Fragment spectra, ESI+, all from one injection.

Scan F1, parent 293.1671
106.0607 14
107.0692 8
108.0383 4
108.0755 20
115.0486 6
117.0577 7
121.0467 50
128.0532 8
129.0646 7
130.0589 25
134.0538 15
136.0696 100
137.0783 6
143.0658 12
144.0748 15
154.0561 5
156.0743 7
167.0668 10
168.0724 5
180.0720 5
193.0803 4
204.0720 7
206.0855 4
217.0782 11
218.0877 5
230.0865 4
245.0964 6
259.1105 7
By mass alone: 115.0486 C4H7N2O2+, 107.0692 C4H11O3+.

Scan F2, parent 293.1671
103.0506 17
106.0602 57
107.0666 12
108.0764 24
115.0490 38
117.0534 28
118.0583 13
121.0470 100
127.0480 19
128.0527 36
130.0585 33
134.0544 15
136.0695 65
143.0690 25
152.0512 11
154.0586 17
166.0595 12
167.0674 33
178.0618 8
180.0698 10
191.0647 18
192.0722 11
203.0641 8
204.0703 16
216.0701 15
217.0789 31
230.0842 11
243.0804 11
By mass alone: 117.0534 C5H9O3+, 115.0490 C4H7N2O2+.

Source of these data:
Extract: methanol
Material: pure compound standard: Vellosimine
Run type: standard
Method: LC-ESI-QTOF positive mode, C18, MS/MS 30/50/70 eV
Title: MetaboLights MTBLS142 - GNPS Collected tandem mass spectrometry data on monoterpene indole alkaloids from natural product chemistry research
